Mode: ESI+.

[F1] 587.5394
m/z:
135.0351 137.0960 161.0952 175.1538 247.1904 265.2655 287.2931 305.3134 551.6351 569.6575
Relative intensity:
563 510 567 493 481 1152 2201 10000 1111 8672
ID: Best ion formula, uncertain: C39H71O3+. This scan alone may not settle the call. Much of the strong signal is not assigned to this ion. It comes off at 57.9 min.

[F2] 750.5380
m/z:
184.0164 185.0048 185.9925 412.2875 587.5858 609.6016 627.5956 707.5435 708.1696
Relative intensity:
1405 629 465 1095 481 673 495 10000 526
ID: Composition C41H78NNaO7P+; not identified further. This scan alone may not settle the call. Much of the strong signal is not assigned to this ion. It comes off at 57.9 min.

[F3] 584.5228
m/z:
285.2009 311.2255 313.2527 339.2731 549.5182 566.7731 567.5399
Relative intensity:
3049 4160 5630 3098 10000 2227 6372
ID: Best ion formula, uncertain: C35H70NO5+. This scan alone may not settle the call. Much of the strong signal is not assigned to this ion. It comes off at 58.5 min.

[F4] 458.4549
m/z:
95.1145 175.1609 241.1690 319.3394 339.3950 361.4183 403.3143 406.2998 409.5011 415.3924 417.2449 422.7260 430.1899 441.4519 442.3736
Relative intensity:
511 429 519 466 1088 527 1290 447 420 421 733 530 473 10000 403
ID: Best ion formula, uncertain: C28H60NO3+. This scan alone may not settle the call. It comes off at 58.0 min.

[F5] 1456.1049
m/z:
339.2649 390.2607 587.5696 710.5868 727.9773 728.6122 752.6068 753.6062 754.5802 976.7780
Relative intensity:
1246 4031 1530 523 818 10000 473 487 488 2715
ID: Best ion formula, uncertain: C82H157N2O14P2+. Another ion of the same compound would help confirm this. Much of the strong signal is not assigned to this ion. It comes off at 57.9 min.

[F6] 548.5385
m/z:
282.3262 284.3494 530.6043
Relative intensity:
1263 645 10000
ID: Composition C36H70NO2+; not identified further. This scan alone may not settle the call. Much of the strong signal is not assigned to this ion. It comes off at 58.7 min.

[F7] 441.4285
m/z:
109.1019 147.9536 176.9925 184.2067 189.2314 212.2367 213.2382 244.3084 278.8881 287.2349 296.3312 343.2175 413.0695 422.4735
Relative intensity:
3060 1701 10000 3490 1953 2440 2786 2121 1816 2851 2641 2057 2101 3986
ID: Best ion formula, uncertain: C28H57O3+. Another ion of the same compound would help confirm this. It comes off at 58.0 min.

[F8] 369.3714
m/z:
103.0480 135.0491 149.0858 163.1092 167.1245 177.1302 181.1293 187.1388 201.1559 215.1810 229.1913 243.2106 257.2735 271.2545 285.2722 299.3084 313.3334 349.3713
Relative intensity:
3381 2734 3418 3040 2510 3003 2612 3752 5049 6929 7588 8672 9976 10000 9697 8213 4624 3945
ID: Best ion formula, uncertain: C24H49O2+. Much of the strong signal is not assigned to this ion. It comes off at 57.9 min.

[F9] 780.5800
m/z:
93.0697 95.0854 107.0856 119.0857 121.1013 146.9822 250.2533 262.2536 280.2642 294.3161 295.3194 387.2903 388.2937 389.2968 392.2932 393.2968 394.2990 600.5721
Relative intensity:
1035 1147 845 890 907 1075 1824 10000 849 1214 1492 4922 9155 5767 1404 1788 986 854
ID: Best ion formula, uncertain: C45H81NO7P+. The selected precursor is its M+2 isotope peak. (p = 0.55). It comes off at 58.3 min.

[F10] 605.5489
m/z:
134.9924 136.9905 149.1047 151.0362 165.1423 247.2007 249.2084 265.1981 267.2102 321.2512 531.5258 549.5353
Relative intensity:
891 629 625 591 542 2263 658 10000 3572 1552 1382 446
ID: Composition C39H73O4+; not identified further. This scan alone may not settle the call. Much of the strong signal is not assigned to this ion. It comes off at 58.8 min.

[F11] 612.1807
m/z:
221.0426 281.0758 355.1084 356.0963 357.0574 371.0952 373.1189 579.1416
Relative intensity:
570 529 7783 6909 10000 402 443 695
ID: Likely siloxane background ion. This scan alone may not settle the call. (p = 0.93). It comes off at 58.6 min.

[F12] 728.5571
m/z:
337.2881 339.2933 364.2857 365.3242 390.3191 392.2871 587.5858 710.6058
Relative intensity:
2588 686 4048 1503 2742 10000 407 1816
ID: Composition C41H79NO7P+; not identified further. This scan alone may not settle the call. It comes off at 58.7 min.

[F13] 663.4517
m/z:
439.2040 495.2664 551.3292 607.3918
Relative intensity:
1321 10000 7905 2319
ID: [M+H]+ of C42H63O4P; probably Tris(2,4-di-tert-butylphenyl)phosphate, CC(C)(C)c1ccc(OP(=O)(Oc2ccc(C(C)(C)C)cc2C(C)(C)C)Oc2ccc(C(C)(C)C)cc2C(C)(C)C)c(C(C)(C)C)c1 or a near isomer. Class: Organic phosphoric acids and derivatives. (p = 0.75). It comes off at 58.7 min.
Peak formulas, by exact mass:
m/z 439.2040 C26H32O4P+
m/z 495.2664 C30H40O4P+ (loss of C12H24)
m/z 551.3292 C34H48O4P+ (loss of C8H16)
m/z 607.3918 C38H56O4P+ (loss of C4H8)
Possible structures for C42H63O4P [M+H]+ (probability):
Tris(2,4-di-tert-butylphenyl)phosphate, CC(C)(C)c1ccc(OP(=O)(Oc2ccc(C(C)(C)C)cc2C(C)(C)C)Oc2ccc(C(C)(C)C)cc2C(C)(C)C)c(C(C)(C)C)c1 (0.40)
tris(3,5-ditert-butylphenyl) phosphate, CC(C)(C)c1cc(OP(=O)(Oc2cc(C(C)(C)C)cc(C(C)(C)C)c2)Oc2cc(C(C)(C)C)cc(C(C)(C)C)c2)cc(C(C)(C)C)c1 (0.04)
other (0.56)

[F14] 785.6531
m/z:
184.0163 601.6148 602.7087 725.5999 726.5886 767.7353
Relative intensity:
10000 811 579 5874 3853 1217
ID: Likely formula C45H89N2O6P ([M+H]+, ion C45H90N2O6P+). This scan alone may not settle the call. (p = 0.76). It comes off at 58.0 min.
Peak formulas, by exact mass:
m/z 184.0163 C7H7NO3P+
m/z 725.5999 C42H82N2O5P+ (loss of C3H8O)

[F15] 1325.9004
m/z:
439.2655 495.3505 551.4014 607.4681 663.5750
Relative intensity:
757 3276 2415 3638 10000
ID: Best ion formula, uncertain: C84H127O8P2+. Another ion of the same compound would help confirm this. Much of the strong signal is not assigned to this ion. It comes off at 58.9 min.

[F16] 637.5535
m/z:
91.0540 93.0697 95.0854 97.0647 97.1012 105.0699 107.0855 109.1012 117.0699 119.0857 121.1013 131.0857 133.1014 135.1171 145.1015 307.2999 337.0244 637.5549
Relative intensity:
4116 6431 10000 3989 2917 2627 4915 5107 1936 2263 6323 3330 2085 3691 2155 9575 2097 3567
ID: Best ion formula, uncertain: C43H73O3+. It comes off at 58.3 min.
Peak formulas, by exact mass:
m/z 91.0540 C7H7+
m/z 93.0697 C7H9+
m/z 95.0854 C7H11+
m/z 97.0647 C6H9O+
m/z 97.1012 C7H13+
m/z 105.0699 C8H9+
m/z 107.0855 C8H11+
m/z 109.1012 C8H13+
m/z 117.0699 C9H9+
m/z 119.0857 C9H11+
m/z 121.1013 C9H13+
m/z 131.0857 C10H11+
m/z 133.1014 C10H13+
m/z 135.1171 C10H15+
m/z 145.1015 C11H13+
m/z 307.2999 C21H39O+
m/z 637.5549 C43H73O3+ (precursor)

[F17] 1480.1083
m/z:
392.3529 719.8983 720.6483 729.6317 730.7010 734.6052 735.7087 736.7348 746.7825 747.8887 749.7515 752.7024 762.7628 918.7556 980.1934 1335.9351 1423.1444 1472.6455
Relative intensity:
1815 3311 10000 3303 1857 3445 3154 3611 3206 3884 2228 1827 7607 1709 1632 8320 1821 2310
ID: Best ion formula, uncertain: C84H157N2O14P2+. Another ion of the same compound would help confirm this. Much of the strong signal is not assigned to this ion. It comes off at 58.1 min.

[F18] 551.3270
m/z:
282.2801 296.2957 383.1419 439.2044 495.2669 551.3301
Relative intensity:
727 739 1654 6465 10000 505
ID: Tentatively bis(2,4-ditert-butylphenyl) phenyl phosphate, CC(C)(C)c1ccc(OP(=O)(Oc2ccccc2)Oc2ccc(C(C)(C)C)cc2C(C)(C)C)c(C(C)(C)C)c1 (C34H47O4P, [M+H]+). (p = 0.53). It comes off at 58.8 min.
Peak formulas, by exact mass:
m/z 383.1419 C22H24O4P+ (loss of C12H24)
m/z 439.2044 C26H32O4P+ (loss of C8H16)
m/z 495.2669 C30H40O4P+ (loss of C4H8)
m/z 551.3301 C34H48O4P+ (precursor)
Possible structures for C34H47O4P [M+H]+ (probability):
bis(2,4-ditert-butylphenyl) phenyl phosphate, CC(C)(C)c1ccc(OP(=O)(Oc2ccccc2)Oc2ccc(C(C)(C)C)cc2C(C)(C)C)c(C(C)(C)C)c1 (0.53)
other (0.47)

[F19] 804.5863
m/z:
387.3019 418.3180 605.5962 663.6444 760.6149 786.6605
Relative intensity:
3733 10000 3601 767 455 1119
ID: Composition C47H83NO7P+; not identified further. This scan alone may not settle the call. It comes off at 58.6 min.

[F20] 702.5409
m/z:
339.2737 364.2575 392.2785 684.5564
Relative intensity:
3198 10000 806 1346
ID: Best ion formula, uncertain: C39H77NO7P+. This scan alone may not settle the call. It comes off at 58.5 min.

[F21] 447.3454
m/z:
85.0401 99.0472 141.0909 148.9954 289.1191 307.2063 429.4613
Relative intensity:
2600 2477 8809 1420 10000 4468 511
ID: Best ion formula, uncertain: C28H47O4+. Much of the strong signal is not assigned to this ion. It comes off at 58.5 min.

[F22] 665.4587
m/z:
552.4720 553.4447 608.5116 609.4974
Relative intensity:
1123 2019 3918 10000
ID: Best ion formula, uncertain: C42H64O4P+. The selected precursor is its M+2 isotope peak. It comes off at 58.7 min.

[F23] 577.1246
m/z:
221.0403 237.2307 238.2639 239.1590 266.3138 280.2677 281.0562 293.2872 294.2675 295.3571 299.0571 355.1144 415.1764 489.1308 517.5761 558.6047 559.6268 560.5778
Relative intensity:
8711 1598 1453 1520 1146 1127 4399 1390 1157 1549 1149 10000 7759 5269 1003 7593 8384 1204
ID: Likely siloxane background ion. This scan alone may not settle the call. (p = 0.93). It comes off at 58.8 min.

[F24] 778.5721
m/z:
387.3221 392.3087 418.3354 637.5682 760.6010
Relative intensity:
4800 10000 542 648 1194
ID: Composition C45H81NO7P+; not identified further. This scan alone may not settle the call. (p = 0.98). It comes off at 58.5 min.
Peak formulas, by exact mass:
m/z 637.5682 C40H78O3P+ (loss of C5H3NO4)

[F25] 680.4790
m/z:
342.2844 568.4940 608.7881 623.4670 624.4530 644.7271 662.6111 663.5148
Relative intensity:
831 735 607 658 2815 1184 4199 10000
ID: Best ion formula, uncertain: C42H67NO4P+. Another ion of the same compound would help confirm this. Much of the strong signal is not assigned to this ion. It comes off at 58.7 min.

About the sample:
Sample origin: Homo sapiens
Instrument: LTQ Orbitrap Velos
Preparation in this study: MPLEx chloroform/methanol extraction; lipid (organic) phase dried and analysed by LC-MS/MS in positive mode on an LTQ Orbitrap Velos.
Sample: material: Calu-3 2B4 cells; method: lipidomics, positive mode; treatment: MERS-CoV delta35 mutant infection; time: 24 hours
Data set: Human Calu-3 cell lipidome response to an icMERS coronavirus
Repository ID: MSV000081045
